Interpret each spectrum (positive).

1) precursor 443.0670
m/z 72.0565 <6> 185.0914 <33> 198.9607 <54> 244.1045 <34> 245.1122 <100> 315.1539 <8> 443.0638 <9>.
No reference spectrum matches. Ranked ion formulas (unconfirmed): C18H20ClN2O7S+ 0.16. Observed at 163 s.

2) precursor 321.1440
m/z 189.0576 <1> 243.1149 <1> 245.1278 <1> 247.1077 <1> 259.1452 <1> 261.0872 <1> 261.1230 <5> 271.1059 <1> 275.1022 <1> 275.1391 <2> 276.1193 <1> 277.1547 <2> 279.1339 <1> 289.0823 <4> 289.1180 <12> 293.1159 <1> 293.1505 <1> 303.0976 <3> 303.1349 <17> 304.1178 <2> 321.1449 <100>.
Tentative composition C16H21N2O5+. Another ion of the same compound would help confirm this. Observed at 163 s.

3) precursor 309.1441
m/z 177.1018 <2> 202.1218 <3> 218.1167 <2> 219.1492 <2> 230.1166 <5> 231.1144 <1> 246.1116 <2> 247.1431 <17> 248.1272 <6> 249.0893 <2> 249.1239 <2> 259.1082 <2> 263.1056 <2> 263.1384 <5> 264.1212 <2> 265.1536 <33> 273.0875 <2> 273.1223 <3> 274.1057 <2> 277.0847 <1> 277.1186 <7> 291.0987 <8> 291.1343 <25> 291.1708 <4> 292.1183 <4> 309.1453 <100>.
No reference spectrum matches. No confident formula. Precursor loses CO2 to 265.1536, CH2O2 to 263.1384. Observed at 163 s.

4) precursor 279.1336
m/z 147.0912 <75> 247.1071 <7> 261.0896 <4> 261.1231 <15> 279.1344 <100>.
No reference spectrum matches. Ranked ion formulas (unconfirmed): C14H19N2O4+ 0.96. If right, neutral C14H18N2O4, [M+H]+. Assuming C14H19N2O4+: fragments: 261.1231 C14H17N2O3+, 247.1071 C13H15N2O3+, 147.0912 C9H11N2+. Precursor loses H2O to 261.1231, C5H8O4 to 147.0912. Observed at 164 s.

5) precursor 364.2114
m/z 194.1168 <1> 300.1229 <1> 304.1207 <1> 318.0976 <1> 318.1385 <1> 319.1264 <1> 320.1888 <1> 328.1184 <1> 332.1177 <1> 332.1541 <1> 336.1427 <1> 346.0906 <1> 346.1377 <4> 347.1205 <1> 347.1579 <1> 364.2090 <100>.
Ion formula C20H30NO5+; adduct and structure open. This scan alone may not settle the call. Observed at 167 s.

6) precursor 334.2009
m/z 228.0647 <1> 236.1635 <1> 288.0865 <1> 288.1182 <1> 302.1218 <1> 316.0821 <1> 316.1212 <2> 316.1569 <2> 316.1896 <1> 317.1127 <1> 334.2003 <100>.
Tentative composition C19H28NO4+. This spectrum alone may not be enough to confirm it. Observed at 170 s.

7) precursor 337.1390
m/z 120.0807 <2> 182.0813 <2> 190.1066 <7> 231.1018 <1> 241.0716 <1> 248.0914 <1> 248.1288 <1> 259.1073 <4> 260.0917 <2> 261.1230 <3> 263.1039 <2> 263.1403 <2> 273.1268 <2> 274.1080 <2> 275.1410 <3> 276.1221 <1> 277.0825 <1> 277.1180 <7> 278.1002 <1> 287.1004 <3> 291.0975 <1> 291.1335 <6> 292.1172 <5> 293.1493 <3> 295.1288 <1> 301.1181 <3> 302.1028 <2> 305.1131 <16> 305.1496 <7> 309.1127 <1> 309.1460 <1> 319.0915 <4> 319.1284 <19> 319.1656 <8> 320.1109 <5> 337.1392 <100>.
Tentative composition C16H21N2O6+. Observed at 173 s.

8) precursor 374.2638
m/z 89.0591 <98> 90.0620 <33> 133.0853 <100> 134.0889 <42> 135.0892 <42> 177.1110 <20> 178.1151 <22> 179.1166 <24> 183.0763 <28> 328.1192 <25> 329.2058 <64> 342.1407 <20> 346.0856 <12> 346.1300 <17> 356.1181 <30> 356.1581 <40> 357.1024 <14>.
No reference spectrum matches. No confident formula. Precursor loses C2H7N to 329.2058. By mass alone: 133.0853 C6H13O3+, 89.0591 C4H9O2+. Observed at 177 s.

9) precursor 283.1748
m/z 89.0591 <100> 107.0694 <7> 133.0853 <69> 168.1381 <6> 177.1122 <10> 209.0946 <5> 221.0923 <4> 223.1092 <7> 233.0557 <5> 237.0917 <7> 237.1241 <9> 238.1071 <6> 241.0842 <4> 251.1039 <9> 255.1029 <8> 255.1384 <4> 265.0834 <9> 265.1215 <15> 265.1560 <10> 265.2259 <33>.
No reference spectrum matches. No confident formula. By mass alone: 133.0853 C6H13O3+, 107.0694 C4H11O3+, 89.0591 C4H9O2+. Observed at 178 s.

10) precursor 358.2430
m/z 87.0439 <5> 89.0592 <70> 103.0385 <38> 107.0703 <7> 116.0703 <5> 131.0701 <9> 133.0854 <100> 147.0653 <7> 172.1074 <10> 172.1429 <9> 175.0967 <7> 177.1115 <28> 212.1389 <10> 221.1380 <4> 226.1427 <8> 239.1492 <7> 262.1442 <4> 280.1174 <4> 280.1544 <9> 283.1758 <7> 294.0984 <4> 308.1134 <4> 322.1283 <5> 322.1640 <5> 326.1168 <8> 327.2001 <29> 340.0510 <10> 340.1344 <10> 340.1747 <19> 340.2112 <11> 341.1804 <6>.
Likely formula C15H32O8 ([M+NH4]+, ion C15H36NO8+). Confidence 0.79. Observed at 178 s.
Annotated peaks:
- m/z 327.2001 C14H31O8+ loss of CH5N
- m/z 226.1427 C12H20NO3+
- m/z 177.1115 C8H17O4+
- m/z 147.0653 C6H11O4+
- m/z 133.0854 C6H13O3+
- m/z 131.0701 C6H11O3+
- m/z 107.0703 C4H11O3+
- m/z 103.0385 C4H7O3+
- m/z 89.0592 C4H9O2+
- m/z 87.0439 C4H7O2+
Ranked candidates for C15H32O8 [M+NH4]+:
- COCCOCCOCCOCCOCCOCCOCCO: 30%
- OCCCOCCOCCOCCOCCOCCOCCO: 6%
- CC(O)COCCOCCOCCOCCOCCOCCO: 4%
- something else: 60%

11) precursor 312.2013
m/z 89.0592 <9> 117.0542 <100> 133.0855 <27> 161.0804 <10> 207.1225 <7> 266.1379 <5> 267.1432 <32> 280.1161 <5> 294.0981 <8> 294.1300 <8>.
Likely formula C13H26O7 ([M+NH4]+, ion C13H30NO7+). Confidence 0.89. Observed at 180 s.
Annotated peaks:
- m/z 267.1432 C11H23O7+ loss of C2H7N
- m/z 207.1225 C9H19O5+
- m/z 161.0804 C7H13O4+
- m/z 133.0855 C6H13O3+
- m/z 117.0542 C5H9O3+
- m/z 89.0592 C4H9O2+
Ranked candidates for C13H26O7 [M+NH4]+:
- CCOCCOCCOCCOCCOCC(=O)OC: 8%
- CCOC(=O)CCOCCOCCOCCOCCO: 7%
- something else: 85%

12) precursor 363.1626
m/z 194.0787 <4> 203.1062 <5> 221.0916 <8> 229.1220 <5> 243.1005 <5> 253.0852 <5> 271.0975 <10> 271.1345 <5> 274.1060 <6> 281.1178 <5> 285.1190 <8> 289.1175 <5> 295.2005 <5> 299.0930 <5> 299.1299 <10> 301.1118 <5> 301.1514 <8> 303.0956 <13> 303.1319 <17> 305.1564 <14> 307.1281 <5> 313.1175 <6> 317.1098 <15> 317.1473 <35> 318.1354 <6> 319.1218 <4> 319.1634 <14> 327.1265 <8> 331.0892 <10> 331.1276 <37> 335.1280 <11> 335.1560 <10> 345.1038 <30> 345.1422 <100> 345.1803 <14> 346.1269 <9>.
Reads as calcium adduct ion (CaC14H31N2O4S+). Confidence 0.67. Observed at 182 s.

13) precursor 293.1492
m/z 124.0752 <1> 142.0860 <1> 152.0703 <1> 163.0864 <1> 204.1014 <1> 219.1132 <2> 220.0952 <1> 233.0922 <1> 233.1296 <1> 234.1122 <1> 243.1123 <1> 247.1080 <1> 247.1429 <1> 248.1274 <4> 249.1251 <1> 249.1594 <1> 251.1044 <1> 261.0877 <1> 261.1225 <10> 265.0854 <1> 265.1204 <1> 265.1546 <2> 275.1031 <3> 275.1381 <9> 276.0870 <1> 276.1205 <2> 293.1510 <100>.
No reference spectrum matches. Ranked ion formulas (unconfirmed): C15H21N2O4+ 0.93. If right, neutral C15H20N2O4, [M+H]+. Assuming C15H21N2O4+: fragment formulas: 275.1381 C15H19N2O3+, 261.1225 C14H17N2O3+, 249.1594 C14H21N2O2+, 248.1274 C14H18NO3+, 247.1429 C14H19N2O2+, 243.1123 C14H15N2O2+, 234.1122 C13H16NO3+, 220.0952 C12H14NO3+, 204.1014 C12H14NO2+, 163.0864 C9H11N2O+, 152.0703 C8H10NO2+, 142.0860 C7H12NO2+, 124.0752 C7H10NO+. Precursor loses NH3 to 276.1205, H2O to 275.1381, CH4O to 261.1225, CH3NO to 248.1274. Observed at 185 s.

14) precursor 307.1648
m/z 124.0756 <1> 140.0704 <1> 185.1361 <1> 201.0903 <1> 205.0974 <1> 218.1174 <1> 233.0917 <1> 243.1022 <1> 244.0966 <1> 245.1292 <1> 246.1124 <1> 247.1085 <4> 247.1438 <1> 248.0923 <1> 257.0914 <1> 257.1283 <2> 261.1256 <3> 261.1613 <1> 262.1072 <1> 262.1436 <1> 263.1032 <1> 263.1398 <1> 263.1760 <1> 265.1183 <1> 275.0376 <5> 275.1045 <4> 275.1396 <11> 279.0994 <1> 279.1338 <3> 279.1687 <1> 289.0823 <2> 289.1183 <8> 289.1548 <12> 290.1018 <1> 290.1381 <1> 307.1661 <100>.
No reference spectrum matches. No confident formula. Precursor loses CO to 279.1687, C2H4O2 to 247.1438. By mass alone: 124.0756 C7H10NO+. Observed at 187 s.

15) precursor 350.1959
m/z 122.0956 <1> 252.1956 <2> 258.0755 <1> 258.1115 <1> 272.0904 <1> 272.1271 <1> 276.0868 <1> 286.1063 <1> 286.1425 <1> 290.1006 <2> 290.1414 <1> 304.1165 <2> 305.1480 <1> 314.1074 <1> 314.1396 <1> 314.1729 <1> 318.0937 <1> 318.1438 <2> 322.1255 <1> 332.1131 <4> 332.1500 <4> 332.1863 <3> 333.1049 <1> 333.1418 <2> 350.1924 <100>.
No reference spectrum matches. No confident formula. Precursor loses 2 H2O to 314.1729. By mass alone: 122.0956 C8H12N+. Observed at 189 s.

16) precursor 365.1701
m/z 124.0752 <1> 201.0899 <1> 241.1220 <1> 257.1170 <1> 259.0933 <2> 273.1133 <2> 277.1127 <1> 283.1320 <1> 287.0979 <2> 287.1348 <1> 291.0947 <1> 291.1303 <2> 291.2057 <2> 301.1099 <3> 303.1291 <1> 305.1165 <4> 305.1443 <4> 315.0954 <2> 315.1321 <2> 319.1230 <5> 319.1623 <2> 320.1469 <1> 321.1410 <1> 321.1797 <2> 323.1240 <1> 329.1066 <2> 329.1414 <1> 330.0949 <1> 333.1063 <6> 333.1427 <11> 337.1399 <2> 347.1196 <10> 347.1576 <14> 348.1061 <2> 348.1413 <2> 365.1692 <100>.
Ion formula C18H25N2O6+; adduct and structure open. This scan alone may not settle the call. Observed at 191 s.

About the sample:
Source given for the study: environmental samples
Mass spectrometer: LTQ Orbitrap Elite
Material: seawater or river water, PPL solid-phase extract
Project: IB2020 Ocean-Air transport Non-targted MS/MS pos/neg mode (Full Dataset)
